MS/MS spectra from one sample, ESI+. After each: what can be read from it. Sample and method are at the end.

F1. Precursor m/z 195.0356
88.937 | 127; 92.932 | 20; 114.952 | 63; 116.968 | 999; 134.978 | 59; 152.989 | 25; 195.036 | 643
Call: Likely inorganic or metal-containing ion. This scan alone may not settle the call. (p = 0.76). RT = 6 s

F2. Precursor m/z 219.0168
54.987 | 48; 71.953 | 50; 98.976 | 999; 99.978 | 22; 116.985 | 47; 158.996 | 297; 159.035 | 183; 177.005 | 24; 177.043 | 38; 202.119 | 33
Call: Likely metal adduct ion. (p = 0.66). RT = 7 s

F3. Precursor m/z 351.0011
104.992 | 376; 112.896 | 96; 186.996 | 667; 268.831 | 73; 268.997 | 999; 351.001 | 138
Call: Probably not a sample metabolite as such: salt cluster ion, C8H12O8Na5+. (p = 0.88). RT = 23 s

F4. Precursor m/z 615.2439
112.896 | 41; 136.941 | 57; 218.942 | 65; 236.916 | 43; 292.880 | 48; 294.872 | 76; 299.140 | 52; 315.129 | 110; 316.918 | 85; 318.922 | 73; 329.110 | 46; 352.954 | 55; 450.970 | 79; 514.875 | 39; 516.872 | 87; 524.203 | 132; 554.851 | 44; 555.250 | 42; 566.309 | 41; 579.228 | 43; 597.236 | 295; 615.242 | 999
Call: Losses from the precursor: H2O to 597.236, 2 H2O to 579.228. RT = 24 s

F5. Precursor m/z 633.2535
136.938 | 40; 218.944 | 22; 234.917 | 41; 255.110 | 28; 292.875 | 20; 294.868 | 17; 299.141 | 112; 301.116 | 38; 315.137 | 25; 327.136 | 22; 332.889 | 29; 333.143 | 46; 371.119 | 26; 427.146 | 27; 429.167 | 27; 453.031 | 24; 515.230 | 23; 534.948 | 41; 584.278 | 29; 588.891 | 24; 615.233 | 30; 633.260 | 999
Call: Best ion formula, uncertain: C33H37N4O9+. The call may need more than this one scan. RT = 24 s

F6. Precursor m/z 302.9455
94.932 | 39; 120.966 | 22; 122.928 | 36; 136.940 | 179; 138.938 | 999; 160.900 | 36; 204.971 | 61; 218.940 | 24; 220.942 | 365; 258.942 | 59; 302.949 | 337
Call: Likely inorganic or metal-containing ion. (p = 0.80). RT = 25 s

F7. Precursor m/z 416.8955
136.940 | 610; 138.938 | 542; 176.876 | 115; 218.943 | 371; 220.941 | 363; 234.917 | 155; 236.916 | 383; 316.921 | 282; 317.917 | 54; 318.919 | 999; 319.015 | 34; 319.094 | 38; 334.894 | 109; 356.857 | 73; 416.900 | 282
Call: Likely inorganic or metal-containing ion. (p = 0.80). RT = 25 s

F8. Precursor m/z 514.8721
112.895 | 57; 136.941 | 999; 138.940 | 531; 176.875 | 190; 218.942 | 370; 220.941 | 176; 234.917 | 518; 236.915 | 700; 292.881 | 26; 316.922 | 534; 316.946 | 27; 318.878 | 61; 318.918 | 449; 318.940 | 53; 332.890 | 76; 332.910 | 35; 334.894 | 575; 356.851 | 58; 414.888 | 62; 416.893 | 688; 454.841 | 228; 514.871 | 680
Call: Likely inorganic or metal-containing ion. (p = 0.80). RT = 26 s

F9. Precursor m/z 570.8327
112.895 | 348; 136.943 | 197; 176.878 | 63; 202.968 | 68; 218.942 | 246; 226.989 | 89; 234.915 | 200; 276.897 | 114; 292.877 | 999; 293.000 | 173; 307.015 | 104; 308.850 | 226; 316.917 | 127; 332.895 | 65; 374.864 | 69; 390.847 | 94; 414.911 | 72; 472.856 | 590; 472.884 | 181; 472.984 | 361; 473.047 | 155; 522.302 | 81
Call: Likely inorganic or metal-containing ion. (p = 0.80). RT = 26 s

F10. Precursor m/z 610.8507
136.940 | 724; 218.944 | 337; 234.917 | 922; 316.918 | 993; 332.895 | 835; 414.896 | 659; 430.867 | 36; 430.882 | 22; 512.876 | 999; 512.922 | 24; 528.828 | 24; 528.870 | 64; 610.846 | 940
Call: Likely inorganic or metal-containing ion. (p = 0.80). RT = 27 s

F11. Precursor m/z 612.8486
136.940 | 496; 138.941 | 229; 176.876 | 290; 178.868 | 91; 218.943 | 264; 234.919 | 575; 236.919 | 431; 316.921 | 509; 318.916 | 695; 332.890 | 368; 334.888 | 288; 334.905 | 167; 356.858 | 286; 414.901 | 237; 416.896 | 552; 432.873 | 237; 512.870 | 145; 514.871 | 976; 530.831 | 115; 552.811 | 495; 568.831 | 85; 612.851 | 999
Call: Likely inorganic or metal-containing ion. (p = 0.80). RT = 27 s

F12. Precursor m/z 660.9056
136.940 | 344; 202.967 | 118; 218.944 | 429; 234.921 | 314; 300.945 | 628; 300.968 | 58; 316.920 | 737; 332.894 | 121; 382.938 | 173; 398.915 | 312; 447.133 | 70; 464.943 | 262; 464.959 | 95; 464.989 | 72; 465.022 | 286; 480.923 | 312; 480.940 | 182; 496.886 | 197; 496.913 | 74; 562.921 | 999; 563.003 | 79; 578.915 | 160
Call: Likely inorganic or metal-containing ion. This scan alone may not settle the call. (p = 0.73). RT = 27 s

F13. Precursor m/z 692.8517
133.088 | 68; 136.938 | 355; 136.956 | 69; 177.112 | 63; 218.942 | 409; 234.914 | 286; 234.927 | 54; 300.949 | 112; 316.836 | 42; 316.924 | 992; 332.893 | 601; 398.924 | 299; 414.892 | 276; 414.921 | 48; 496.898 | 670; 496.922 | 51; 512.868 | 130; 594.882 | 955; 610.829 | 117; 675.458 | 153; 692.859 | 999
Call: Likely inorganic or metal-containing ion. (p = 0.80). RT = 27 s

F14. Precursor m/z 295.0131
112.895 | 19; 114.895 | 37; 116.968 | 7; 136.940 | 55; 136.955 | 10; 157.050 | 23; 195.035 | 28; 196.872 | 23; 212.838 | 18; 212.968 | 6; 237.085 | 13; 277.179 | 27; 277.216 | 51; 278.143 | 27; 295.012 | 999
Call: Likely inorganic or metal-containing ion. This scan alone may not settle the call. (p = 0.78). RT = 28 s

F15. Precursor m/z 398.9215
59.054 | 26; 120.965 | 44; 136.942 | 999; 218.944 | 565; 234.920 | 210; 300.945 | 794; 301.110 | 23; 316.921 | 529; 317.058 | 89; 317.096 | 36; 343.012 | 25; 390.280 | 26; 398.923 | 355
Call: Likely inorganic or metal-containing ion. (p = 0.80). RT = 29 s

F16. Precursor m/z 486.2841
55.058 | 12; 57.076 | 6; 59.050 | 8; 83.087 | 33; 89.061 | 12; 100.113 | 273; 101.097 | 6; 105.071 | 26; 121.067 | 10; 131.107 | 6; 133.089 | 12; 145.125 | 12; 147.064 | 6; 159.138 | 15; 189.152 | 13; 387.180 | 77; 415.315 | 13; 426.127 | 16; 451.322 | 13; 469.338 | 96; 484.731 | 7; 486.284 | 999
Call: Best ion formula, uncertain: C28H40NO6+. The call may need more than this one scan. (p = 0.57). RT = 32 s.
Annotated peaks: m/z 486.284 precursor | m/z 387.180 C22H27O6+ | m/z 159.138 C9H19O2+ | m/z 105.071 C8H9+ | m/z 100.113 C6H14N+ | m/z 83.087 C6H11+

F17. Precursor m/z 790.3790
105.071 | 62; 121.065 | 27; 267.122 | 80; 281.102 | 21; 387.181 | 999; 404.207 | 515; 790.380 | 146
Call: Best ion formula, uncertain: C44H56NO12+. Another ion of the same compound would help confirm this. (p = 0.66). RT = 32 s.
Annotated peaks: m/z 790.380 precursor | m/z 404.207 C22H30NO6+ | m/z 387.181 C22H27O6+ | m/z 105.071 C8H9+

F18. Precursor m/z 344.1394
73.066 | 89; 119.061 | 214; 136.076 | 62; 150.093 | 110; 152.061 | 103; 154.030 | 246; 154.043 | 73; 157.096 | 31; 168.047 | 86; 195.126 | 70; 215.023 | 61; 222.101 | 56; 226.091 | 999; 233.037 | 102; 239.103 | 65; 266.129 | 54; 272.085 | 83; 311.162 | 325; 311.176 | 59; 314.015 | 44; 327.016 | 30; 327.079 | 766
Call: Likely COCCCOc1ccnc(CSc2nc3ccccc3[nH]2)c1C or a close isomer (C18H21N3O2S, [M+H]+). (p = 0.73). RT = 33 s.
Structure candidates for C18H21N3O2S [M+H]+, most likely first: COCCCOc1ccnc(CSc2nc3ccccc3[nH]2)c1C, p=20% | Cc1c(OCCCCO)ccnc1CSc1nc2ccccc2[nH]1 (in silico), p=3% | something else, p=77%
Annotated peaks: m/z 311.162 C18H21N3O2+• | m/z 272.085 C14H14N3OS+ | m/z 266.129 C16H16N3O+ | m/z 226.091 C11H16NO2S+ | m/z 150.093 C9H12NO+ | m/z 136.076 C8H10NO+ | m/z 119.061 C7H7N2+ | m/z 73.066 C4H9O+

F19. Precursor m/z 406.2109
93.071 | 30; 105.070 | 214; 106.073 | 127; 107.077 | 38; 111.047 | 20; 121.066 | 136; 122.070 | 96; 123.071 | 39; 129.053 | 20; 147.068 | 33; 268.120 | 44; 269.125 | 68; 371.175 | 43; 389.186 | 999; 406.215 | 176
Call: Best ion formula, uncertain: C22H30NO6+. The selected precursor is its M+2 isotope peak. (p = 0.54). RT = 33 s

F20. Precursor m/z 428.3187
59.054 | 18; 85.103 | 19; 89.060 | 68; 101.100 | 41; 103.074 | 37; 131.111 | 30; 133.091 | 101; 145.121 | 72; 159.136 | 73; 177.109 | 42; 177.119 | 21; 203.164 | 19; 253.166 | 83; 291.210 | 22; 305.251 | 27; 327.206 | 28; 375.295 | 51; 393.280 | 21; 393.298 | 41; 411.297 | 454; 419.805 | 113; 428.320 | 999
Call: Losses from the precursor: NH3 to 411.297. Fragments with one fitting formula: 89.060 C4H9O2+. RT = 34 s

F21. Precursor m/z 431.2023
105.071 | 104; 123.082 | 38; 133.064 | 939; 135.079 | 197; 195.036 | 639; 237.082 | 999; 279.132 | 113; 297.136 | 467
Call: Best ion formula, uncertain: C24H31O7+. This scan alone may not settle the call. RT = 34 s

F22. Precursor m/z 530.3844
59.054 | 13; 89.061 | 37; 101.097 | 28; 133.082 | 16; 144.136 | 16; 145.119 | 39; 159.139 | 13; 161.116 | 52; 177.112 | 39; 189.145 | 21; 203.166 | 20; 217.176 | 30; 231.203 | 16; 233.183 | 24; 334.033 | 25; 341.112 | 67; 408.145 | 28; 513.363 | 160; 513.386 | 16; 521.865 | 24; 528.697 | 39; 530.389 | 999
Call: Best ion formula, uncertain: C32H52NO5+. This scan alone may not settle the call. RT = 34 s

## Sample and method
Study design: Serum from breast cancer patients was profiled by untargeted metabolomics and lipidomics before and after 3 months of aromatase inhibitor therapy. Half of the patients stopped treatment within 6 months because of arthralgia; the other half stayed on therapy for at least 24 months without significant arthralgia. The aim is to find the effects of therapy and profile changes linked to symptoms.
Run type: pooled QC
Method: positive mode
Title: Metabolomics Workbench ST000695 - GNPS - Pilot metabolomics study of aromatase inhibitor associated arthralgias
